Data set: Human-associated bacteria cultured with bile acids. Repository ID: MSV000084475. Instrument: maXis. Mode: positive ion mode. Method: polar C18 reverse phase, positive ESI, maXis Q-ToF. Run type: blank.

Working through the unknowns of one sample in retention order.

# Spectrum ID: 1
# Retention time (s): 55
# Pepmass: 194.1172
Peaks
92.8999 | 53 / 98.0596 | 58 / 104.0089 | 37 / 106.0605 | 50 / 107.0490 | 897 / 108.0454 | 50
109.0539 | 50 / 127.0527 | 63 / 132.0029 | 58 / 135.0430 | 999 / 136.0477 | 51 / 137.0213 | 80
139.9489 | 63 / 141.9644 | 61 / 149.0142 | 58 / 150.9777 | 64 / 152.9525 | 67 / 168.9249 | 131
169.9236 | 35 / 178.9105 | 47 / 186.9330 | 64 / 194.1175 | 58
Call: Precursor loses C3H9N to 135.0430. The ion is C11H16NO2+. This scan alone may not settle the call.

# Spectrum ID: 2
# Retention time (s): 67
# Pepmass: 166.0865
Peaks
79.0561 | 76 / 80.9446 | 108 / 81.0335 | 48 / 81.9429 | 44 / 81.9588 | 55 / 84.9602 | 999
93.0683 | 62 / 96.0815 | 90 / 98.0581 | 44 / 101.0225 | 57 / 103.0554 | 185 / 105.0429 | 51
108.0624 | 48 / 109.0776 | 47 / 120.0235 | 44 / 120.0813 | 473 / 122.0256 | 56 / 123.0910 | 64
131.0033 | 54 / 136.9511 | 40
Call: Precursor loses CH2O2 to 120.0813. The ion is C9H12NO2+. This scan alone may not settle the call. Some main peaks are unassigned, so the spectrum may be mixed.

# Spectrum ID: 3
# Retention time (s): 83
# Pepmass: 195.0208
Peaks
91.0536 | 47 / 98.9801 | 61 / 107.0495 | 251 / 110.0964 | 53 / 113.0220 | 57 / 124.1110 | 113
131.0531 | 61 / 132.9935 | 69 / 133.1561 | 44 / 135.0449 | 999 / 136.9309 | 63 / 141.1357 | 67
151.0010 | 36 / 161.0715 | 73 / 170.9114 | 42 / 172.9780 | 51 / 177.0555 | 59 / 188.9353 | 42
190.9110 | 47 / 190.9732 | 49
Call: Small ions: 107.0495 C7H7O+.

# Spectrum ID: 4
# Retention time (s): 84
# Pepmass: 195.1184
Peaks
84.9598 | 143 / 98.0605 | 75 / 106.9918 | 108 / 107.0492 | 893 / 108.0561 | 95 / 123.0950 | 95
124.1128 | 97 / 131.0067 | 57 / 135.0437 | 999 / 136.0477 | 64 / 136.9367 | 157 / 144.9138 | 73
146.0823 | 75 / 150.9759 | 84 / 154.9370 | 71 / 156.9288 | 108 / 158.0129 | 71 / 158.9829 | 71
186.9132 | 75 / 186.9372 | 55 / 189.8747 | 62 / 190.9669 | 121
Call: Not annotated.

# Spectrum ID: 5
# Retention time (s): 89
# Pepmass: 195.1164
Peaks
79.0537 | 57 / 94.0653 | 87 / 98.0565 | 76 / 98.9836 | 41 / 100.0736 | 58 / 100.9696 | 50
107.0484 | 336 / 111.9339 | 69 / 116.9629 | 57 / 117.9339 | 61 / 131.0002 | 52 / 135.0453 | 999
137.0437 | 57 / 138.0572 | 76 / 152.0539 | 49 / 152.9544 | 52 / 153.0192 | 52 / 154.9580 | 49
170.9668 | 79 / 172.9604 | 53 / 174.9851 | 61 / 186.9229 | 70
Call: No annotation.

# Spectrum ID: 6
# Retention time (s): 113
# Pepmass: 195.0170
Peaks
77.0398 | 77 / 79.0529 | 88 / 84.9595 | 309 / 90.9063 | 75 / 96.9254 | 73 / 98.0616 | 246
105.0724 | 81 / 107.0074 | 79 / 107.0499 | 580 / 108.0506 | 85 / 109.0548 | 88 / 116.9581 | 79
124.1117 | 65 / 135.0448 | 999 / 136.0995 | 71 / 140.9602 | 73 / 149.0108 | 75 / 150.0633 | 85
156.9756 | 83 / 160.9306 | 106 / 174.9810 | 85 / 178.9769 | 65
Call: Not annotated.

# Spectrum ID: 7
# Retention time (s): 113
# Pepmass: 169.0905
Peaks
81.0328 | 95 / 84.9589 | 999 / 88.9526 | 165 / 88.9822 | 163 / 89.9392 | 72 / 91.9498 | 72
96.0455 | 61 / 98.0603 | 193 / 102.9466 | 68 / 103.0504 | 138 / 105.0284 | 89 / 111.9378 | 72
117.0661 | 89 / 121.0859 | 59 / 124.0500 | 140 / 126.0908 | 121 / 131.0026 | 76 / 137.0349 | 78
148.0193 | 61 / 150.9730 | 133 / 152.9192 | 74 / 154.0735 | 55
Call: Small ions: 121.0859 C5H13O3+.

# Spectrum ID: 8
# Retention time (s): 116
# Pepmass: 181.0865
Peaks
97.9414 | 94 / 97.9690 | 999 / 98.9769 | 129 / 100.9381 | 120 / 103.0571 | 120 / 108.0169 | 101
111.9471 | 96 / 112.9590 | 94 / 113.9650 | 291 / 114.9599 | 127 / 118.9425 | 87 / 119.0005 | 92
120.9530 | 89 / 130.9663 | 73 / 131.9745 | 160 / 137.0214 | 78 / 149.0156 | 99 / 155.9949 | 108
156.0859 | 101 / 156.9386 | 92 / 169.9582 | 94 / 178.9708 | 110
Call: Tentative composition C10H13O3+. The call may need more than this one scan. Some main peaks are unassigned, so the spectrum may be mixed.

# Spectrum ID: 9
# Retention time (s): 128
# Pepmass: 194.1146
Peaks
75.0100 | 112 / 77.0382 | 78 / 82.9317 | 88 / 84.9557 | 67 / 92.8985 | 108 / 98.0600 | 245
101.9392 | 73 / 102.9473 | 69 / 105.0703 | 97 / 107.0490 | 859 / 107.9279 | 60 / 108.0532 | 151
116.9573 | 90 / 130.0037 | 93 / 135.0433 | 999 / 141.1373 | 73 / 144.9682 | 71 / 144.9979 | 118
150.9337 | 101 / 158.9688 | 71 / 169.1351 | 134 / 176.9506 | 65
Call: Unassigned.

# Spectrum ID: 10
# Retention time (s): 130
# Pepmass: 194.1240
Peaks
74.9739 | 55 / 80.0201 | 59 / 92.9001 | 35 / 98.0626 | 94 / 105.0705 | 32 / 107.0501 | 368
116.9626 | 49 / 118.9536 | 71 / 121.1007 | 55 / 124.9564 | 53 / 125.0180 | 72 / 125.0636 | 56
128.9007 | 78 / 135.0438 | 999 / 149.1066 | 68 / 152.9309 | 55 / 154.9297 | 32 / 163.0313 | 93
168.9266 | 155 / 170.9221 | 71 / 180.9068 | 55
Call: No annotation.

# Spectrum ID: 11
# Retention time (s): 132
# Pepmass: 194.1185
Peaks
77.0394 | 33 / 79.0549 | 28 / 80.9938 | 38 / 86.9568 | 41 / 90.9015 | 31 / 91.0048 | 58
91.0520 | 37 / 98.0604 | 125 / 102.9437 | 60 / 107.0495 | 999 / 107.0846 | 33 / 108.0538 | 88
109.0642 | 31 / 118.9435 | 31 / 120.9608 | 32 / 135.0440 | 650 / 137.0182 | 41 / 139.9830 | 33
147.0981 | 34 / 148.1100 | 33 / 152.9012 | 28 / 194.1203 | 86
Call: Precursor loses C3H9N to 135.0440. C11H16NO2+; most likely C11H15NO2 as [M+H]+. No structure assigned.

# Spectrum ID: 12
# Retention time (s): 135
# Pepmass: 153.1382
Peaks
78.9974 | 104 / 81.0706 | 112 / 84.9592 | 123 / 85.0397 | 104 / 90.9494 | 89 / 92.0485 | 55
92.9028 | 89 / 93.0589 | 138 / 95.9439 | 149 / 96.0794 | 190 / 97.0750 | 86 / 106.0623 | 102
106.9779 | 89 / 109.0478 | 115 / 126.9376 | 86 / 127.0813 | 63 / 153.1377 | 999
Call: Precursor loses C4H8 to 97.0750. The ion is C9H17N2+. This scan alone may not settle the call.

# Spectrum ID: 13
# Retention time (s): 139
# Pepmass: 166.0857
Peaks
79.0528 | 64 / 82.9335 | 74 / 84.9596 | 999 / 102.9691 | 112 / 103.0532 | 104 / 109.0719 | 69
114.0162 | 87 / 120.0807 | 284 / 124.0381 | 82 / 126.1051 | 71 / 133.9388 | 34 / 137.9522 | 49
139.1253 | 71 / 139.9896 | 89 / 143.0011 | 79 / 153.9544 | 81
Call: Precursor loses CH2O2 to 120.0807. The ion is C9H12NO2+. This scan alone may not settle the call. Some main peaks are unassigned, so the spectrum may be mixed.

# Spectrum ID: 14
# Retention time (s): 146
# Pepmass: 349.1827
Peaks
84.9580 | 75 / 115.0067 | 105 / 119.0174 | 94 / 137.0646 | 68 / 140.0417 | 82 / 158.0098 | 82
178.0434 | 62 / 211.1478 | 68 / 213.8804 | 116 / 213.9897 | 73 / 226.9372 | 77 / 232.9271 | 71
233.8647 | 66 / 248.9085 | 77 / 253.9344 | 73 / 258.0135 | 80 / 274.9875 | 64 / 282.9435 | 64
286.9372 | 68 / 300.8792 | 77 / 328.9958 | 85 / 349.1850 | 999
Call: Tentative composition C18H23F2N4O+. This scan alone may not settle the call.

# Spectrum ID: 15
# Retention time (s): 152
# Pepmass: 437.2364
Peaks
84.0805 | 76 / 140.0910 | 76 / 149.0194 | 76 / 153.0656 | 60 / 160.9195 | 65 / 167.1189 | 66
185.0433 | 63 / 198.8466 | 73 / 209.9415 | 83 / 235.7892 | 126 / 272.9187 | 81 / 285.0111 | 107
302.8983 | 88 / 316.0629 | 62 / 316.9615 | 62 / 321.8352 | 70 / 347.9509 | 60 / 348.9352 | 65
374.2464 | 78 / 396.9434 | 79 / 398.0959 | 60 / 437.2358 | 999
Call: Tentative composition C19H34N4NaO6+. Another ion of the same compound would help confirm this.

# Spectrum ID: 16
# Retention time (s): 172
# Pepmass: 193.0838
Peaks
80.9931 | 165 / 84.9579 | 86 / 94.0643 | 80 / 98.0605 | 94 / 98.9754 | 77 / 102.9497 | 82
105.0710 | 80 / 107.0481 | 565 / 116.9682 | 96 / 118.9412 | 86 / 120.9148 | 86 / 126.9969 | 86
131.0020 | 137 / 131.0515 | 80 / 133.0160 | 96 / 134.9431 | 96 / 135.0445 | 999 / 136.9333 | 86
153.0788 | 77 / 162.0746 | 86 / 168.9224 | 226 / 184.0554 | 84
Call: Tentative composition C9H14NaO3+. Another ion of the same compound would help confirm this.

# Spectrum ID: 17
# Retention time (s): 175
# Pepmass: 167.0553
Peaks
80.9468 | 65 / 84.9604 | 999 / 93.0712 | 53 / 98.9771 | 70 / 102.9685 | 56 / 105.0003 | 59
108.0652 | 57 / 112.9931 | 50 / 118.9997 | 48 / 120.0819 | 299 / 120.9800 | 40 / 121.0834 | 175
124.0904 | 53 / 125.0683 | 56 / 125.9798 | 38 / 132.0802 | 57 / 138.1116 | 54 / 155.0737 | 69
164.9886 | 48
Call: No annotation.

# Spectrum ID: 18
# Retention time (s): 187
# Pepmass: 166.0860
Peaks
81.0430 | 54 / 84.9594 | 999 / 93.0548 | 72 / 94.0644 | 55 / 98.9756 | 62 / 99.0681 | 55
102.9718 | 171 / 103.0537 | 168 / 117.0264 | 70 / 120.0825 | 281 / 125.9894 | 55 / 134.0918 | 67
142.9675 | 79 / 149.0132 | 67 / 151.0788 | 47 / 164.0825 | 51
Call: The ion is C9H12NO2+. This scan alone may not settle the call. Some main peaks are unassigned, so the spectrum may be mixed.

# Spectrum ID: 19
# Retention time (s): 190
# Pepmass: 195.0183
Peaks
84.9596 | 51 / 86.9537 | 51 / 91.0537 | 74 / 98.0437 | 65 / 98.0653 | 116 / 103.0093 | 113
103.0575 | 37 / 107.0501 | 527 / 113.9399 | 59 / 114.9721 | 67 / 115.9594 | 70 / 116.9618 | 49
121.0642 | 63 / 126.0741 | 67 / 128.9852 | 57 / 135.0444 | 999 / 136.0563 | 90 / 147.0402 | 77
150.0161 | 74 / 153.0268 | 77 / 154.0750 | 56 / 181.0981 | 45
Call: Small ions: 91.0537 C7H7+.

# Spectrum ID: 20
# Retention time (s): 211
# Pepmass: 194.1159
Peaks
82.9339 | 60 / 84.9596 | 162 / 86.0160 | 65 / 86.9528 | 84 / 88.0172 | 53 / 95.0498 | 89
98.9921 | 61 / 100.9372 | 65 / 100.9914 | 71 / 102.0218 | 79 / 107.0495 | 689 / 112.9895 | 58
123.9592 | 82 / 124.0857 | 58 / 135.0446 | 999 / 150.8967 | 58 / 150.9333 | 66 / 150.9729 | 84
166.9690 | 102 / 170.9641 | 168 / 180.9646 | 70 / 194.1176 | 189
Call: No confident match or formula.

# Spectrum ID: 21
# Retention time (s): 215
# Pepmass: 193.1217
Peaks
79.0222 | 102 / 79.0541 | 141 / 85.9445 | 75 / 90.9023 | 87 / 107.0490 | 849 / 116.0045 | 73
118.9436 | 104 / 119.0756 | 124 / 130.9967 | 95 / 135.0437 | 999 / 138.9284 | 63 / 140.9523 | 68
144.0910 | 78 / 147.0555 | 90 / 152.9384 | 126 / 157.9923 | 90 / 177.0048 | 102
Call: Tentative composition C12H17O2+.

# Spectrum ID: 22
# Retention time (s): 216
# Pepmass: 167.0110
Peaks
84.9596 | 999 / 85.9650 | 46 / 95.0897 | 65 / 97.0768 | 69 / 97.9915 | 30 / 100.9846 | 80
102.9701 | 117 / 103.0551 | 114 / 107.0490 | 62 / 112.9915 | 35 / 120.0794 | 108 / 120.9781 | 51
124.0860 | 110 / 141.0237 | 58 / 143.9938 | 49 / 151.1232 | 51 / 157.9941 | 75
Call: Likely inorganic or metal-containing ion.
